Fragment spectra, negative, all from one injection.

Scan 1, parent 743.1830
**weak, <10%** 135.045 [C8H7O2-]	147.045 [C9H7O2-]	358.063
**medium, 10-50%** 59.014 [C2H3O2-]	159.045 [C10H7O2-]	203.035 [C11H7O4-]	269.082 [C16H13O4-]	313.072 [C17H13O6-]
**strong, >50%** 109.030 [C6H5O2-]	357.061 [C18H13O8-]
Call: Ion formula probably C35H35O18-. CE 27.5.

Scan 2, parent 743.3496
**medium, 10-50%** 61.988	71.014 [C3H3O2-]	89.024 [C3H5O3-]	101.024 [C4H5O3-]	108.022 [C6H4O2-•]	152.011 [C7H4O4-•]	161.025 [C9H5O3-]	315.072 [C13H15O9-]
**strong, >50%** 59.014 [C2H3O2-]	743.350 [C36H55O16- (precursor)]
Call: Ion formula probably C36H55O16-. CE 27.5.

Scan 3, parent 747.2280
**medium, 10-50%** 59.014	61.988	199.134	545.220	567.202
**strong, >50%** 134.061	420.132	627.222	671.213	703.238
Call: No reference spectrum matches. Formula: undetermined. Low-mass fragments fit 59.014 C2H3O2-. CE 27.5.

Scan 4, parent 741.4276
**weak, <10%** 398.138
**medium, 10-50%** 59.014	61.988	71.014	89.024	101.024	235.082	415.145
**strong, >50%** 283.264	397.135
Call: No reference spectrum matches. Formula: undetermined. Low-mass fragments fit 101.024 C4H5O3-, 89.024 C3H5O3-, 71.014 C3H3O2-, 59.014 C2H3O2-. Often a marker: 89.024 (lactate); isomers are possible. CE 27.5.

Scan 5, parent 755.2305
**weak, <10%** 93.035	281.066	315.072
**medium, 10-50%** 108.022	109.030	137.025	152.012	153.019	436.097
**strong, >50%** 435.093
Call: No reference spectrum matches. Formula: undetermined. Low-mass fragments fit 109.030 C6H5O2-, 93.035 C6H5O-. CE 27.5.

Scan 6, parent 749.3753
**medium, 10-50%** 71.014 [C3H3O2-]	96.960	101.025 [C4H5O3-]	135.045 [C8H7O2-]	161.024 [C9H5O3-]	501.321	645.365 [C36H53O10-]	663.376 [C36H55O11-]	705.388 [C38H57O12-]
**strong, >50%** 59.014 [C2H3O2-]
Call: Likely formula C39H58O14 ([M-H]-, ion C39H57O14-). CE 27.5.

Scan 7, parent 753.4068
**weak, <10%** 59.014 [C2H3O2-]	61.988	71.014 [C3H3O2-]	101.024 [C4H5O3-]	179.108 [C11H15O2-]	198.122	209.118 [C12H17O3-]
**medium, 10-50%** 293.212 [C18H29O3-]
**strong, >50%** 197.118 [C11H17O3-]	753.406 [C39H61O14- (precursor)]
Call: Ion formula probably C39H61O14-. CE 27.5.

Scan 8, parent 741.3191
**weak, <10%** 73.029 [C3H5O2-]	177.056 [C10H9O3-]
**medium, 10-50%** 61.988	71.014 [C3H3O2-]	101.024 [C4H5O3-]	135.045 [C8H7O2-]	307.176 [C14H27O7-]	349.187 [C16H29O8-]	519.330
**strong, >50%** 59.014 [C2H3O2-]
Call: Ion formula probably C32H53O19-. CE 27.5.

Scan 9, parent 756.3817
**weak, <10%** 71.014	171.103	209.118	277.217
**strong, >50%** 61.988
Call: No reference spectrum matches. Formula: undetermined. Low-mass fragments fit 171.103 C9H15O3-, 71.014 C3H3O2-. CE 27.5.

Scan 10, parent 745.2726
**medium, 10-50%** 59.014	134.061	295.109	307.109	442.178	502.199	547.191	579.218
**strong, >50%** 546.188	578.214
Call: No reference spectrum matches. Tentative formulas, best first: C38H41N4O12- (score 0.15, explains 100%). Low-mass fragments fit 59.014 C2H3O2-. CE 27.5.

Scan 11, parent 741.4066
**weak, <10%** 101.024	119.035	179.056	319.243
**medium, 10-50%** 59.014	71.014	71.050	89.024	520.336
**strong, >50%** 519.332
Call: Likely formula C36H58O12 ([M+CH3COO]-, ion C38H61O14-). CE 27.5.

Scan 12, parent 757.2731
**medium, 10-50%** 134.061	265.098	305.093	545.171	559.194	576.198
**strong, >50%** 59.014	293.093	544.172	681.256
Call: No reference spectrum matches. Formula: undetermined. Low-mass fragments fit 59.014 C2H3O2-. CE 27.5.

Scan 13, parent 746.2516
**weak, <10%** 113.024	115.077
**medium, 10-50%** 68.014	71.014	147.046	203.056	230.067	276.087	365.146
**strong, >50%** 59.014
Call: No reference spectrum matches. Formula: undetermined. Low-mass fragments fit 115.077 C6H11O2-, 113.024 C5H5O3-, 71.014 C3H3O2-, 68.014 C3H2NO-, 59.014 C2H3O2-. CE 27.5.

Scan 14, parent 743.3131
**weak, <10%** 85.030 [C4H5O2-]	101.024 [C4H5O3-]	113.025 [C5H5O3-]	137.024 [C7H5O3-]	161.046 [C6H9O5-]	311.114 [C15H19O7-]
**medium, 10-50%** 71.014 [C3H3O2-]	138.020	269.103 [C13H17O6-]
**strong, >50%** 59.014 [C2H3O2-]
Call: Ion formula probably C35H51O17-. CE 27.5.

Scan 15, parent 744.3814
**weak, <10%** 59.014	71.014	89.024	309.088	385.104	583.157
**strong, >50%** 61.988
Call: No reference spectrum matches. Tentative formulas, best first: C36H58NO15- (score 0.85, explains 83%). CE 27.5.

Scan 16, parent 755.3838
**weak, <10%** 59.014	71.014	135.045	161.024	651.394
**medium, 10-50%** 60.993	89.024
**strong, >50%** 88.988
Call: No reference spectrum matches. Formula: undetermined. Low-mass fragments fit 89.024 C3H5O3-. CE 27.5.

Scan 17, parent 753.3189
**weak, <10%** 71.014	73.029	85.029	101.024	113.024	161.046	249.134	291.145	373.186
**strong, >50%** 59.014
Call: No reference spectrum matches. Tentative formulas, best first: C33H53O19- (score 0.89, explains 92%); C46H45N2O8- (score 0.08, explains 92%). Assuming C33H53O19-: fragments: 249.134 C11H21O6-, 113.024 C5H5O3-, 101.024 C4H5O3-, 73.029 C3H5O2-, 71.014 C3H3O2-, 59.014 C2H3O2-. CE 27.5.

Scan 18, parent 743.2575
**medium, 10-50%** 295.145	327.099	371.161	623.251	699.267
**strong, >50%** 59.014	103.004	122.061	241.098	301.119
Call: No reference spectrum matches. Formula: undetermined. Low-mass fragments fit 122.061 C7H8NO-, 103.004 C3H3O4-, 59.014 C2H3O2-. CE 27.5.

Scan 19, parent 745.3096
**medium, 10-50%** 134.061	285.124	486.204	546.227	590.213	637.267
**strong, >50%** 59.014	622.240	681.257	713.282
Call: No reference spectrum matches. Formula: undetermined. Low-mass fragments fit 59.014 C2H3O2-. CE 27.5.

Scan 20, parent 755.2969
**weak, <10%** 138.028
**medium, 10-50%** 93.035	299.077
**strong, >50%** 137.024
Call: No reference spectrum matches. Tentative formulas, best first: C32H51O20- (score 0.58, explains 84%). Assuming C32H51O20-: main product ions: 299.077 C13H15O8-, 137.024 C7H5O3-, 93.035 C6H5O-. CE 27.5.

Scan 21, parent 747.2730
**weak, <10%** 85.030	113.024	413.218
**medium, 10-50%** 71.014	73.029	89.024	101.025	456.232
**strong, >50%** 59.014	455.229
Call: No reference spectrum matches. Tentative formulas, best first: C33H47O19- (score 0.89, explains 91%). Assuming C33H47O19-: peaks explained: 455.229 C23H35O9-, 413.218 C21H33O8-, 113.024 C5H5O3-, 101.025 C4H5O3-, 89.024 C3H5O3-, 85.030 C4H5O2-, 73.029 C3H5O2-, 71.014 C3H3O2-, 59.014 C2H3O2-. CE 27.5.

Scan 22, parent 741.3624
**weak, <10%** 101.024 [C4H5O3-]	113.024 [C5H5O3-]	619.385 [C35H55O9-]	662.400
**medium, 10-50%** 71.014 [C3H3O2-]	162.069 [C10H10O2-•]	177.092 [C11H13O2-]	601.374 [C35H53O8-]	661.393
**strong, >50%** 59.014 [C2H3O2-]
Call: Ion formula probably C38H58ClO12-. CE 27.5.

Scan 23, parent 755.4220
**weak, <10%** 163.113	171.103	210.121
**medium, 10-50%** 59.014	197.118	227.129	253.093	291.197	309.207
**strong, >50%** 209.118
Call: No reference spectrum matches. Formula: undetermined. Low-mass fragments fit 59.014 C2H3O2-. CE 27.5.

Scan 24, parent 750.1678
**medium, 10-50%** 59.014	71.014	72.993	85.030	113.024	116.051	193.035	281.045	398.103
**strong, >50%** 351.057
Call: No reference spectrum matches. Formula: undetermined. Low-mass fragments fit 116.051 C8H6N-, 113.024 C5H5O3-, 85.030 C4H5O2-, 72.993 C2HO3-, 71.014 C3H3O2-, 59.014 C2H3O2-. Often a marker: 113.024 (hexuronic acid or hexose fragment); isomers are possible. CE 27.5.

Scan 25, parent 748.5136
**medium, 10-50%** 59.014 [C2H3O2-]	71.014 [C3H3O2-]	89.025 [C3H5O3-]	101.024 [C4H5O3-]	119.035 [C4H7O4-]	179.056 [C6H11O6-]	532.473	713.540	748.514 [C40H75ClNO9- (precursor)]
**strong, >50%** 712.537 [C40H74NO9-]
Call: A weak lead: HexCer 34:2;O3, C40H75NO9, [M+Cl]-. CE 27.5.

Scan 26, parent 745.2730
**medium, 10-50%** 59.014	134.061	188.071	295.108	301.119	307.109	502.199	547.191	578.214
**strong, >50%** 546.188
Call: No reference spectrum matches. Formula: undetermined. Low-mass fragments fit 59.014 C2H3O2-. CE 27.5.

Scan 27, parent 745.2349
**weak, <10%** 135.045 [C8H7O2-]
**medium, 10-50%** 59.014 [C2H3O2-]	159.045 [C10H7O2-]	203.035 [C11H7O4-]	313.072 [C17H13O6-]
**strong, >50%** 109.030 [C6H5O2-]	147.045 [C9H7O2-]	269.082 [C16H13O4-]	357.061 [C18H13O8-]	387.166 [C18H27O9-]
Call: Ion formula probably C36H41O17-. CE 27.5.

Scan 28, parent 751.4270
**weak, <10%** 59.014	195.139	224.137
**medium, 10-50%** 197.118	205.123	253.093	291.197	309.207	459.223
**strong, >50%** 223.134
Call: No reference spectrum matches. Formula: undetermined. Low-mass fragments fit 59.014 C2H3O2-. CE 27.5.

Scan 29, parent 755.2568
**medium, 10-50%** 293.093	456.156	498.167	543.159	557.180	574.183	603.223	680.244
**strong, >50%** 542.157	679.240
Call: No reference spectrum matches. Formula: undetermined. CE 27.5.

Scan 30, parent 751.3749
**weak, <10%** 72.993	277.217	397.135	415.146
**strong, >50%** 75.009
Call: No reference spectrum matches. Tentative formulas, best first: C40H55N4O8S- (score 0.17, explains 100%). Low-mass fragments fit 75.009 C2H3O3-. CE 27.5.

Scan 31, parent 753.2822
**medium, 10-50%** 101.061 [C5H9O2-]	113.025 [C5H5O3-]	177.092 [C11H13O2-]	179.071 [C10H11O3-]	195.103 [C11H15O3-]	341.124
**strong, >50%** 59.014 [C2H3O2-]	239.093 [C12H15O5-]	351.130 [C14H23O10-]	401.145 [C18H25O10-]
Call: Ion formula probably C32H49O20-. CE 27.5.

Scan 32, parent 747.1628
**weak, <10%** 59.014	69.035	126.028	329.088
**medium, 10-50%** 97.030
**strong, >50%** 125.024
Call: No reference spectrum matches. Formula: undetermined. Low-mass fragments fit 125.024 C6H5O3-, 97.030 C5H5O2-, 59.014 C2H3O2-. CE 27.5.

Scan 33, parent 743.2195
**weak, <10%** 59.014 [C2H3O2-]	211.040 [C13H7O3-]	240.043	267.067 [C16H11O4-]	355.046 [C18H11O8-]
**medium, 10-50%** 227.035 [C13H7O4-]	228.042	312.059	387.166 [C18H27O9-]
**strong, >50%** 311.056 [C17H11O6-]
Call: Ion formula probably C36H39O17-. CE 27.5.

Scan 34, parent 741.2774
**medium, 10-50%** 61.988	134.061	162.069 [C10H10O2-•]	299.140	597.271 [C33H41O10-]	605.241 [C34H37O10-]	637.267 [C35H41O11-]	665.263 [C36H41O12-]	697.289 [C37H45O13-]
**strong, >50%** 59.014 [C2H3O2-]
Call: Ion formula probably C38H45O15-. CE 27.5.

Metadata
Organism listed for the study: Perilla frutescens
Acquired on: Q Exactive
Study: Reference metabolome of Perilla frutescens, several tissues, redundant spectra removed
